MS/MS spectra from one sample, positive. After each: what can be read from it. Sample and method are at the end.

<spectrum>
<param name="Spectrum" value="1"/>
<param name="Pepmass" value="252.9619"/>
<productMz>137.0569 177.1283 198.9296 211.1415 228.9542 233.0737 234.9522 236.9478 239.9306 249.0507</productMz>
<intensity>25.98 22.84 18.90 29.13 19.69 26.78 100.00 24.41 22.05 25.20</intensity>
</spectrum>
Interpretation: Likely inorganic or metal-containing ion. A better scan would help confirm this. Confidence 0.78. Retention time: 69 s.

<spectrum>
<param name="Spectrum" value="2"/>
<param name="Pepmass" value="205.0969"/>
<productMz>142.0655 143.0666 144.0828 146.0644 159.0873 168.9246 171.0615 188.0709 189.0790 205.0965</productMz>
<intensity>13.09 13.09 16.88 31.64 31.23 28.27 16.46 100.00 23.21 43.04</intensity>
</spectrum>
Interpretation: Ion formula C11H13N2O2+; adduct and structure open. A better scan would help confirm this. Retention time: 76 s.

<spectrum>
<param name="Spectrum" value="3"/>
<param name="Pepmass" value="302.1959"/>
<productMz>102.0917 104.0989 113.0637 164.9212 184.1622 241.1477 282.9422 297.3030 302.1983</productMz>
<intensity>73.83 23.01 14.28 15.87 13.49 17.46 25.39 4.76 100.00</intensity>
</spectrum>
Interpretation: Ion formula C15H28NO5+; adduct and structure open. A better scan would help confirm this. Retention time: 76 s.

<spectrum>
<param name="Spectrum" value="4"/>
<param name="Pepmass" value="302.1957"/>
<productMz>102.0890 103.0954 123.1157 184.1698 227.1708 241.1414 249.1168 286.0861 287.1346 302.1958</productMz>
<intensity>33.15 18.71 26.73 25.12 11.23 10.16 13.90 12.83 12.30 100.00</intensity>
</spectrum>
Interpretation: Ion formula C15H28NO5+; adduct and structure open. A better scan would help confirm this. Retention time: 77 s.

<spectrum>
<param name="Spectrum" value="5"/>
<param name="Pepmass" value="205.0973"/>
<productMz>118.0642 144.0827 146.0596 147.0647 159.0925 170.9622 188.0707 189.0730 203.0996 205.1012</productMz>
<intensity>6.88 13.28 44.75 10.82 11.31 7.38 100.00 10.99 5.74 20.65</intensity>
<label>"C8H8N+ (*c1c[nH]c2ccccc12)" "C10H10N+ (loss of CH3NO2)" "C9H8NO+ (loss of C2H5NO)" "" "C10H11N2+ tryptophan immonium" "" "C11H10NO2+ (loss of NH3)" "" "" ""</label>
</spectrum>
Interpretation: [M+H]+ of C11H12N2O2, probably Tryptophan, NC(Cc1c[nH]c2ccccc12)C(=O)O. Likely class: Indoles and derivatives. Confidence 0.83. Retention time: 81 s.
Possible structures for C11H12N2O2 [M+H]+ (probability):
  Tryptophan, NC(Cc1c[nH]c2ccccc12)C(=O)O (83%)
  something else (17%)

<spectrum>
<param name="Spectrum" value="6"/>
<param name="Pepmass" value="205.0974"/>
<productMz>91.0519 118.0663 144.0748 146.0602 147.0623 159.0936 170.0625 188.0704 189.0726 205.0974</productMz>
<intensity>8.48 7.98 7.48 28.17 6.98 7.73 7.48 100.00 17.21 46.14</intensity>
<label>"C2H7N2O2+ (loss of C9H6)" "C8H8N+ (*c1c[nH]c2ccccc12)" "" "C9H8NO+ (loss of C2H5NO)" "" "C10H11N2+ tryptophan immonium" "" "C11H10NO2+ (loss of NH3)" "" "C11H13N2O2+ precursor"</label>
</spectrum>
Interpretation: [M+H]+ of C11H12N2O2, probably Tryptophan, NC(Cc1c[nH]c2ccccc12)C(=O)O. Likely class: Indoles and derivatives. A better scan would help confirm this. Confidence 0.72. Retention time: 82 s.
Possible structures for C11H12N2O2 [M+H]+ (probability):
  Tryptophan, NC(Cc1c[nH]c2ccccc12)C(=O)O (72%)
  something else (28%)

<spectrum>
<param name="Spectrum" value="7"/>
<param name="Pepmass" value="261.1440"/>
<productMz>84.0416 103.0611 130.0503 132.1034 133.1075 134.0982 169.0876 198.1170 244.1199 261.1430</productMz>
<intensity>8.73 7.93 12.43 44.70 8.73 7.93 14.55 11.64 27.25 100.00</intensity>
<label>"" "" "C5H8NO3+ (loss of C6H13NO2)" "C6H14NO2+ (loss of C5H7NO3)" "" "C9H12N+ (loss of C2H9NO5)" "C9H13O3+ (loss of C2H8N2O2)" "" "C11H18NO5+ (loss of NH3)" "C11H21N2O5+ precursor"</label>
</spectrum>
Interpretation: [M+H]+ of C11H20N2O5; a weak lead is gamma-Glutamylleucine, CC(C)CC(NC(=O)CCC(N)C(=O)O)C(=O)O or something close to it. Likely class: Carboxylic acids and derivatives. Confidence 0.62. Retention time: 82 s.
Possible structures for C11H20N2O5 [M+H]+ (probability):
  gamma-Glutamylleucine, CC(C)CC(NC(=O)CCC(N)C(=O)O)C(=O)O (62%)
  gamma-Glu-Ile, CCC(C)C(NC(=O)CCC(N)C(=O)O)C(=O)O (9%)
  something else (29%)

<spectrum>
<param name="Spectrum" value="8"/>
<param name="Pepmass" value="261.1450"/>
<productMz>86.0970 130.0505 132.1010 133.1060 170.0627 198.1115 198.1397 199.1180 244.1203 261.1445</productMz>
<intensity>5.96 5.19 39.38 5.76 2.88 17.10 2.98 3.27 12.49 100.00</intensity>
<label>"C5H12N+ (loss of C6H9NO5)" "C5H8NO3+ (loss of C6H13NO2)" "C6H14NO2+ (loss of C5H7NO3)" "" "" "C10H16NO3+ (loss of CH5NO2)" "" "" "C11H18NO5+ (loss of NH3)" "C11H21N2O5+ precursor"</label>
</spectrum>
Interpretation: [M+H]+ of C11H20N2O5; a weak lead is gamma-Glutamylleucine, CC(C)CC(NC(=O)CCC(N)C(=O)O)C(=O)O or something close to it. Likely class: Carboxylic acids and derivatives. Confidence 0.63. Retention time: 84 s.
Possible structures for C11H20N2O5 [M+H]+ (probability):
  gamma-Glutamylleucine, CC(C)CC(NC(=O)CCC(N)C(=O)O)C(=O)O (63%)
  gamma-Glu-Ile, CCC(C)C(NC(=O)CCC(N)C(=O)O)C(=O)O (9%)
  something else (28%)

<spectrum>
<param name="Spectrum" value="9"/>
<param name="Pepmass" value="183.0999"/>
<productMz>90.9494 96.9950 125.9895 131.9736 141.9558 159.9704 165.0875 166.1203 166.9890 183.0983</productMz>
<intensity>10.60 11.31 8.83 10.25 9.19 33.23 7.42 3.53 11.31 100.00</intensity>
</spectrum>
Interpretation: Tentative composition C8H16NaO3+. A better scan would help confirm this. Retention time: 87 s.

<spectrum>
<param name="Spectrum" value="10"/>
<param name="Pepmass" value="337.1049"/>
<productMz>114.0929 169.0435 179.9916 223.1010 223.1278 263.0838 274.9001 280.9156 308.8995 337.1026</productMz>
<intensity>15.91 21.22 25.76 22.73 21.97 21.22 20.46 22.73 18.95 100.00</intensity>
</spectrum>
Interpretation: Tentative composition C18H18NaO5+. This ion alone may not settle the call. Much of the strong signal is not assigned to this ion. Retention time: 89 s.

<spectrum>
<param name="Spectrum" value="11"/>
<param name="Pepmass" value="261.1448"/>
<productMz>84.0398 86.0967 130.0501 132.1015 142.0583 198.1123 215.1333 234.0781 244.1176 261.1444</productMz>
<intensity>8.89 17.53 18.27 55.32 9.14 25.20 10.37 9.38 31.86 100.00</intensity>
<label>"" "C5H12N+ (loss of C6H9NO5)" "C5H8NO3+ (loss of C6H13NO2)" "C6H14NO2+ (loss of C5H7NO3)" "" "C10H16NO3+ (loss of CH5NO2)" "" "" "C11H18NO5+ (loss of NH3)" "C11H21N2O5+ precursor"</label>
</spectrum>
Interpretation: [M+H]+ of C11H20N2O5; a weak lead is gamma-Glutamylleucine, CC(C)CC(NC(=O)CCC(N)C(=O)O)C(=O)O or something close to it. Likely class: Carboxylic acids and derivatives. Confidence 0.58. Retention time: 96 s.
Possible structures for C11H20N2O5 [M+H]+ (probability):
  gamma-Glu-Ile, CCC(C)C(NC(=O)CCC(N)C(=O)O)C(=O)O (30%)
  gamma-Glutamylleucine, CC(C)CC(NC(=O)CCC(N)C(=O)O)C(=O)O (21%)
  2-[[(4S)-4-amino-4-carboxybutanoyl]amino]hexanoic acid, CCCCC(NC(=O)CCC(N)C(=O)O)C(=O)O (12%)
  something else (37%)

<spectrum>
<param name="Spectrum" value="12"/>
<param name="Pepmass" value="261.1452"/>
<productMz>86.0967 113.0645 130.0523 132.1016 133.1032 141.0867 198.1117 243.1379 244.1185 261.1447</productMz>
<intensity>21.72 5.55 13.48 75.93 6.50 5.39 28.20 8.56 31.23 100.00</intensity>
<label>"C5H12N+ (loss of C6H9NO5)" "" "" "C6H14NO2+ (loss of C5H7NO3)" "" "" "C10H16NO3+ (loss of CH5NO2)" "" "C11H18NO5+ (loss of NH3)" "C11H21N2O5+ precursor"</label>
</spectrum>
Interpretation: [M+H]+ of C11H20N2O5; a weak lead is gamma-Glutamylleucine, CC(C)CC(NC(=O)CCC(N)C(=O)O)C(=O)O or something close to it. Likely class: Carboxylic acids and derivatives. Confidence 0.63. Retention time: 98 s.
Possible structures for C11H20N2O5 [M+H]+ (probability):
  gamma-Glutamylleucine, CC(C)CC(NC(=O)CCC(N)C(=O)O)C(=O)O (63%)
  gamma-Glu-Ile, CCC(C)C(NC(=O)CCC(N)C(=O)O)C(=O)O (9%)
  something else (28%)

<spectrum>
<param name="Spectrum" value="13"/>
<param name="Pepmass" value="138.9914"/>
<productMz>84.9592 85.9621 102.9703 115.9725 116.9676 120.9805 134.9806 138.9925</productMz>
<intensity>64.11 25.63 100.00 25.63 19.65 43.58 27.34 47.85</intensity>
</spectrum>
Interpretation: Likely inorganic or metal-containing ion. Confidence 0.80. Retention time: 99 s.

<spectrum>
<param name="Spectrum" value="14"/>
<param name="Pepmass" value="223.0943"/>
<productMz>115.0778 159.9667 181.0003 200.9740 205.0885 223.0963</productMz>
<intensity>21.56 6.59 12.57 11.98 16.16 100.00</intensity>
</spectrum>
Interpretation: Tentative composition C10H16NaO4+. A better scan would help confirm this. Retention time: 118 s.

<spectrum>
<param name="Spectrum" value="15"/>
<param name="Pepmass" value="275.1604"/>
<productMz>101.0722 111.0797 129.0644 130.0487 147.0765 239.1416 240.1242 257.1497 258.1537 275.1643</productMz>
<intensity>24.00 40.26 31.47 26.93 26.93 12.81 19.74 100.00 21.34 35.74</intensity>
<label>"C4H9N2O+ (loss of C8H14O4)" "C7H11O+ (loss of C5H12N2O4)" "C5H9N2O2+ (loss of C7H14O3)" "C5H8NO3+ (loss of C7H15NO2)" "C5H11N2O3+ (loss of C7H12O2)" "C12H19N2O3+ (loss of 2 H2O)" "C12H18NO4+ (loss of H2O + NH3)" "C12H21N2O4+ (loss of H2O)" "" ""</label>
</spectrum>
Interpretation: Tentatively N(2)-(3-hydroxy-3-methylhexanoyl)-glutamine, CCCC(C)(O)CC(=O)NC(CCC(N)=O)C(=O)O (C12H22N2O5, [M+H]+). Likely class: Carboxylic acids and derivatives. Confidence 0.56. Retention time: 119 s.
Possible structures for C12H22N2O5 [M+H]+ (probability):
  N(2)-(3-hydroxy-3-methylhexanoyl)-glutamine, CCCC(C)(O)CC(=O)NC(CCC(N)=O)C(=O)O (56%)
  something else (44%)

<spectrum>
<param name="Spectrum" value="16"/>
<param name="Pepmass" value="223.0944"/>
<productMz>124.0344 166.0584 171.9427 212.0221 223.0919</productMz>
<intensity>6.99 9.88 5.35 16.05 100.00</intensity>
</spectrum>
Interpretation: Tentative composition C10H16NaO4+. A better scan would help confirm this. Retention time: 120 s.

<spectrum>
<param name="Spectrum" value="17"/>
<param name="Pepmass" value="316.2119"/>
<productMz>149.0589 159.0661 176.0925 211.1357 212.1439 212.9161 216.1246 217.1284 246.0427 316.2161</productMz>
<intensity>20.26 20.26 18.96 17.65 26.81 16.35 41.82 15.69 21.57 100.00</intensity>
<label>"C9H9O2+ (loss of C7H21NO3)" "C7H11O4+ (loss of C9H19NO)" "C7H14NO4+ (loss of C9H16O)" "" "C15H18N+ (loss of CH12O5)" "" "C10H18NO4+ (loss of C6H12O)" "" "" ""</label>
</spectrum>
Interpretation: Tentatively COC(=O)CCC(=O)OCCN1C(C)(C)CC(O)CC1(C)C (C16H29NO5, [M+H]+). Confidence 0.56. Retention time: 121 s.
Possible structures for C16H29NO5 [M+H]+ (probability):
  COC(=O)CCC(=O)OCCN1C(C)(C)CC(O)CC1(C)C (56%)
  C=C(CC(=O)OC)OOCCN1C(C)(C)CC(O)CC1(C)C (5%)
  something else (39%)

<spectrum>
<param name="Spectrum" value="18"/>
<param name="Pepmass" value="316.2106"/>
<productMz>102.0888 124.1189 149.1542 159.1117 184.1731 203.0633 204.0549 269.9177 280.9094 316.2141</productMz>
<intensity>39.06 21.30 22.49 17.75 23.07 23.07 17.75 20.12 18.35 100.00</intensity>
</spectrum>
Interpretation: Tentative composition C16H30NO5+. A better scan would help confirm this. Much of the strong signal is not assigned to this ion. Retention time: 135 s.

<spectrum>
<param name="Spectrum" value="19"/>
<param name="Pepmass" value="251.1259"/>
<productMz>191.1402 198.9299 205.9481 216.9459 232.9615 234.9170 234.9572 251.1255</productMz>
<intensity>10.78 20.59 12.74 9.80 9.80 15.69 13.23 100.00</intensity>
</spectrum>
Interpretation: Tentative composition C12H20NaO4+. A better scan would help confirm this. Retention time: 143 s.

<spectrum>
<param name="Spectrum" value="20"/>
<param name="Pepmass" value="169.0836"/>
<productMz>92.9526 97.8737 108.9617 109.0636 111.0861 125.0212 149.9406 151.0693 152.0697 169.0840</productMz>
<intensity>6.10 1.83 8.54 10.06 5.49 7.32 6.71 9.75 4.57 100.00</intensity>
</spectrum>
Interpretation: Tentative composition C9H13O3+. A better scan would help confirm this. Retention time: 148 s.

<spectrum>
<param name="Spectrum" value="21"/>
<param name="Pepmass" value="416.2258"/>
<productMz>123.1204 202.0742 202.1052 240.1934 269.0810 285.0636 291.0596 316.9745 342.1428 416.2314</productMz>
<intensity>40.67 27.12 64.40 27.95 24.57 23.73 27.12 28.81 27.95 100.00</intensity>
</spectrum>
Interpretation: Ion formula C20H34NO8+; adduct and structure open. A better scan would help confirm this. Much of the strong signal is not assigned to this ion. Retention time: 156 s.

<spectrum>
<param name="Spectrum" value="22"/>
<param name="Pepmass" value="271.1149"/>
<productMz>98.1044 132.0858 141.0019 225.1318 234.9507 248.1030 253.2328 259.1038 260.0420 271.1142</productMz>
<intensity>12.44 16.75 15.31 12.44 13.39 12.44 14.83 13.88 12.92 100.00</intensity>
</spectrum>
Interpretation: Tentative composition C11H20NaO6+. This ion alone may not settle the call. Retention time: 158 s.

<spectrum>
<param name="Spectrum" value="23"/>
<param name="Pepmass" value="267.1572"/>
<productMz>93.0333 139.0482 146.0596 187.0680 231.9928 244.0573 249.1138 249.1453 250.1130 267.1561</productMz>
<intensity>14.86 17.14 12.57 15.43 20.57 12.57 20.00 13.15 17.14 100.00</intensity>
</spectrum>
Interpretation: Tentative composition C15H23O4+. A better scan would help confirm this. Retention time: 162 s.

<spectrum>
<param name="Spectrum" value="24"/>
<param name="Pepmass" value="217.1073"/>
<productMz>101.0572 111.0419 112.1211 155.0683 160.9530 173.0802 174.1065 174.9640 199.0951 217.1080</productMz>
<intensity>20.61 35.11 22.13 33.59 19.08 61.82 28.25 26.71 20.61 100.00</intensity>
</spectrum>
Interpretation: Ion formula C10H17O5+; adduct and structure open. A better scan would help confirm this. Much of the strong signal is not assigned to this ion. Retention time: 166 s.

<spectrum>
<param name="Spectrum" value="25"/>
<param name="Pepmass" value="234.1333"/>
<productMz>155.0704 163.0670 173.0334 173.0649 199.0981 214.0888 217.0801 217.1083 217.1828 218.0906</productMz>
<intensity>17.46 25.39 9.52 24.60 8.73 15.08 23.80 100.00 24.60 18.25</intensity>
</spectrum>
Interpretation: Tentative composition C10H20NO5+. Retention time: 166 s.

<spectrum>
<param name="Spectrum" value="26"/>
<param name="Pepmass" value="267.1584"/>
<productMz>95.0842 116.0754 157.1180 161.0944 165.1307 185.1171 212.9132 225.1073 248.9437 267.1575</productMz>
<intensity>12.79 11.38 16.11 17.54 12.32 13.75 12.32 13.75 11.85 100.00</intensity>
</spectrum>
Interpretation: Tentative composition C15H23O4+. A better scan would help confirm this. Retention time: 168 s.

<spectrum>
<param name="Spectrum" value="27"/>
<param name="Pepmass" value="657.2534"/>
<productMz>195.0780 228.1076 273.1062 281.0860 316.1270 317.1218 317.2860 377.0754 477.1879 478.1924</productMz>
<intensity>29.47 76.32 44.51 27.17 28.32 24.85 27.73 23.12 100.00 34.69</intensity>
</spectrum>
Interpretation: Neutral losses: C6H12O6 to 477.1879. No confident formula. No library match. Retention time: 177 s.

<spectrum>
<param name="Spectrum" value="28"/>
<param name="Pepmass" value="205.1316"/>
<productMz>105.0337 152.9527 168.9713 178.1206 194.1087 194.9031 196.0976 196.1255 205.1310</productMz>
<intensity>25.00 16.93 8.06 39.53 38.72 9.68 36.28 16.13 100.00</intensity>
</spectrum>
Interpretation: Tentative composition C10H18N2NaO+. A better scan would help confirm this. Retention time: 197 s.

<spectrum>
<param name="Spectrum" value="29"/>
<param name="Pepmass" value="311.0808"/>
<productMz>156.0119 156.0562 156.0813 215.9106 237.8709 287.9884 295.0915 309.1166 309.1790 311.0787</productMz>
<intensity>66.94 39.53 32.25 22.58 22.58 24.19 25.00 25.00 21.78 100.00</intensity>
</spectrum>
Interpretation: [M+H]+ of C12H14N4O4S; a weak lead is Sulfadimethoxine, COc1cc(NS(=O)(=O)c2ccc(N)cc2)nc(OC)n1 or something close to it. Retention time: 208 s.

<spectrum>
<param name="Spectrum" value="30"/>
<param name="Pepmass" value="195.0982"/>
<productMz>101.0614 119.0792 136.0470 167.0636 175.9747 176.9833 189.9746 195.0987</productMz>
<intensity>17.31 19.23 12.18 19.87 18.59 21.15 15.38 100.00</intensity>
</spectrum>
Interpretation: Tentative composition C9H16NaO3+. A better scan would help confirm this. Retention time: 224 s.

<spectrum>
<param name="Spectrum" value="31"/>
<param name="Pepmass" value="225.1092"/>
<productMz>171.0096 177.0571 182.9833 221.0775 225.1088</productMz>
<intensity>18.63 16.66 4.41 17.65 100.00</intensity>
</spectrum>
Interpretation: Tentative composition C10H18NaO4+. This ion alone may not settle the call. Retention time: 233 s.

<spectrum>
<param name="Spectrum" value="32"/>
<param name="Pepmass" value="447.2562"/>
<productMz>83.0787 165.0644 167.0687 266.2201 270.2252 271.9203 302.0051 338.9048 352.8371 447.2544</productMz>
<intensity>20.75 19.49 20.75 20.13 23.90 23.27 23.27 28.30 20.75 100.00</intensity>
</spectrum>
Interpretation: Tentative composition C21H39N2O6S+. A better scan would help confirm this. Retention time: 235 s.

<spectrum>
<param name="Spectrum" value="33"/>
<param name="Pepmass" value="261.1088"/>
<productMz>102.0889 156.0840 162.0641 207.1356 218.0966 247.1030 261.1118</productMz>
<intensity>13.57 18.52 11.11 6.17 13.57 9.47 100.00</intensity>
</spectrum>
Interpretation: Tentative composition C13H18NaO4+. This ion alone may not settle the call. Retention time: 241 s.

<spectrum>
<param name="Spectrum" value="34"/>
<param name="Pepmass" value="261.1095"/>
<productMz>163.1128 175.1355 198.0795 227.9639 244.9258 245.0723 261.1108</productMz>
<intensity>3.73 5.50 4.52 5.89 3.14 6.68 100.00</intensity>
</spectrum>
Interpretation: Tentative composition C13H18NaO4+. This ion alone may not settle the call. Retention time: 242 s.

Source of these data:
Organism or sample type: Homo sapiens
Instrument: maXis
Run details: material: skin swab, armpit; clinical group: healthy; time: Week 7; method: reverse phase C18, positive ESI, Maxis Impact II
Data set: Lululemon clothes study
